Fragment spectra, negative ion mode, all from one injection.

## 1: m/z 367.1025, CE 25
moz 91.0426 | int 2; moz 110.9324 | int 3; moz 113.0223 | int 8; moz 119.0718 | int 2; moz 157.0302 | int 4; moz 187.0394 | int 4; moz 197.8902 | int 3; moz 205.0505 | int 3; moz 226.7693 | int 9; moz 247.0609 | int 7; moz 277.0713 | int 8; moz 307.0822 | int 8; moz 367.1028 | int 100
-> Neutral losses: C6H10O5 to 205.0505, C6H12O6 to 187.0394. Formula: undetermined. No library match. Retention 1.7 min.

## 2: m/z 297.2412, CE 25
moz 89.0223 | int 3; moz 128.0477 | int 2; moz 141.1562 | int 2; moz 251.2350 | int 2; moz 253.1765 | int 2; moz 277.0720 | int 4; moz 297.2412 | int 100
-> Tentative composition C18H33O3-. A better scan would help confirm this. Retention 1.7 min.

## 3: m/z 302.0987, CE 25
moz 146.1103 | int 3; moz 168.0406 | int 6; moz 229.5347 | int 4; moz 242.0779 | int 100 | ann C7H17NO6P- (loss of C2H4O2)
-> [M+HCOO]- of C8H20NO6P; best candidate, uncertain: Glycero-3-phosphocholine, C[N+](C)(C)CCOP(=O)([O-])OCC(O)CO. A better scan would help confirm this. Retention 1.8 min.
Structure candidates for C8H20NO6P [M+HCOO]-, most likely first: 67% Glycero-3-phosphocholine, C[N+](C)(C)CCOP(=O)([O-])OCC(O)CO; 33% something else

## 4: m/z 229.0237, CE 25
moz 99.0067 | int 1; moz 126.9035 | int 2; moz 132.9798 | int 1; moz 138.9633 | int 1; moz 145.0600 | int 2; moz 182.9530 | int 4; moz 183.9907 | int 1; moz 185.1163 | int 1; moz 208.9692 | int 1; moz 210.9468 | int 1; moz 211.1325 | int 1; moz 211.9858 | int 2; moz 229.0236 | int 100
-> Reads as inorganic or metal-containing ion. Retention 1.9 min.

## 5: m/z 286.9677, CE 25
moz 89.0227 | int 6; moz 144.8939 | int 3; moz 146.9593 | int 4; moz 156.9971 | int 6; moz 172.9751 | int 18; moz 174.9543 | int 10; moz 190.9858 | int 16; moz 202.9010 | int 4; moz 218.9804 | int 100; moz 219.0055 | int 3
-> Reads as inorganic or metal-containing ion. Retention 1.9 min.

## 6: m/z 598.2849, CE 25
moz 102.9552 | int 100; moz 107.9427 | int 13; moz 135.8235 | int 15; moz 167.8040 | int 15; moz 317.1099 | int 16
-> Tentative composition C25H51ClNNaO9P-. Another ion of the same compound would help confirm this. Retention 2.1 min.

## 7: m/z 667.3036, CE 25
moz 152.9940 | int 9; moz 241.0098 | int 8; moz 283.2624 | int 11 | ann C18H35O2-; moz 315.0457 | int 7; moz 419.2539 | int 5; moz 599.3170 | int 100 | ann C27H52O12P- (loss of CHNaO2)
-> Likely the lipid LPI 18:0 (C27H53O12P, [M-H+HCOONa]-). Another ion of the same compound would help confirm this. Retention 2.2 min.

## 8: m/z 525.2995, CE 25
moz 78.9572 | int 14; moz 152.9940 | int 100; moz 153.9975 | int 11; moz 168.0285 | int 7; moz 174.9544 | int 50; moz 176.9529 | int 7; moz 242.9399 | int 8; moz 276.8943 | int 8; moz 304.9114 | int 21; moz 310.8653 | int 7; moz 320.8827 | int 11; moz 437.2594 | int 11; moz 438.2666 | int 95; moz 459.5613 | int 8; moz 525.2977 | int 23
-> The ion is C24H47NO9P-. The selected precursor is its M+1 isotope peak. Retention 2.4 min.

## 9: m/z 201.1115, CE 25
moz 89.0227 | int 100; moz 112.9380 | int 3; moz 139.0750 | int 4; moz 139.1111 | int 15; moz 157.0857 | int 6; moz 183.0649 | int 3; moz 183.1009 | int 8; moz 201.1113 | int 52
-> Tentative composition C10H17O4-. Some main peaks are unassigned, so the spectrum may be mixed. The spectrum may be mixed. Retention 2.4 min.

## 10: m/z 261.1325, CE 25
moz 125.0954 | int 47 | ann C8H13O-; moz 126.9029 | int 7; moz 146.9210 | int 5; moz 187.0958 | int 100 | ann C9H15O4- (loss of C3H6O2); moz 197.2137 | int 5; moz 214.9239 | int 9; moz 214.9976 | int 6; moz 227.1463 | int 15; moz 261.1323 | int 50 | ann C12H21O6- precursor
-> Tentative composition C12H21O6-. A better scan would help confirm this. Retention 2.5 min.

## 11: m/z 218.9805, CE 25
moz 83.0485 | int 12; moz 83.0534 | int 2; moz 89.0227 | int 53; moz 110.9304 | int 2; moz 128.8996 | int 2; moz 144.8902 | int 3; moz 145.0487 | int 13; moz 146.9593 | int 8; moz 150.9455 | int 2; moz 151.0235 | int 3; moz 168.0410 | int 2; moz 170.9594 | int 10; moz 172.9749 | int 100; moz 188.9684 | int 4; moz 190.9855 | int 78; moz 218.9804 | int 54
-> Reads as inorganic or metal-containing ion. Retention 2.5 min.

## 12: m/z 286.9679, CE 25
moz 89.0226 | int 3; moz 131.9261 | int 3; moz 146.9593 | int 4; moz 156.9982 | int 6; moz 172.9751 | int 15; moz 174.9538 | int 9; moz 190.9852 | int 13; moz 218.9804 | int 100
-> Reads as inorganic or metal-containing ion. Retention 2.6 min.

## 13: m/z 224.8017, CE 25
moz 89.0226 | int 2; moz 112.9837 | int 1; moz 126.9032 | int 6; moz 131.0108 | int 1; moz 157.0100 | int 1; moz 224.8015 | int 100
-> Reads as inorganic or metal-containing ion. A better scan would help confirm this. Retention 2.8 min.

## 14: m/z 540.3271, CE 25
moz 98.2613 | int 9; moz 121.3568 | int 10; moz 177.7353 | int 12; moz 228.3908 | int 12; moz 228.4116 | int 16; moz 255.2312 | int 74 | ann C16H31O2-; moz 301.5385 | int 22; moz 315.0578 | int 10; moz 480.3043 | int 100 | ann C23H47NO7P- (loss of C2H4O2)
-> The ion is C25H51NO9P-. Retention 2.9 min.

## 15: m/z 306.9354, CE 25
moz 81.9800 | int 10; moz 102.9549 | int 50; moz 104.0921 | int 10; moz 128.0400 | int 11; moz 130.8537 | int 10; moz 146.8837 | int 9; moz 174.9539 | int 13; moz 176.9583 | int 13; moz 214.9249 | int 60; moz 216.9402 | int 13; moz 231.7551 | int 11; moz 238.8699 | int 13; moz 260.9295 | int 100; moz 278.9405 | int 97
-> Reads as inorganic or metal-containing ion. Retention 3.0 min.

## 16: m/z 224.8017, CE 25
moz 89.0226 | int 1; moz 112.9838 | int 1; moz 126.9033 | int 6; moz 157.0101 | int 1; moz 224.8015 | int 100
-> Reads as inorganic or metal-containing ion. A better scan would help confirm this. Retention 3.2 min.

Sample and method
Sample origin: Mus musculus
MS platform: Thermo Q Exactive Plus Orbitrap
Study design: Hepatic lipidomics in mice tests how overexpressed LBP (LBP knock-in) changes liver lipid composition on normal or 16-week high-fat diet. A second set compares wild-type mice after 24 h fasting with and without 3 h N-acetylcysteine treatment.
Sample: genotype: LBP overexpression knock-in (LBP KI/KI); material: liver; treatment: high-fat diet; method: negative mode, reversed phase C18; time: 16 weeks
Study: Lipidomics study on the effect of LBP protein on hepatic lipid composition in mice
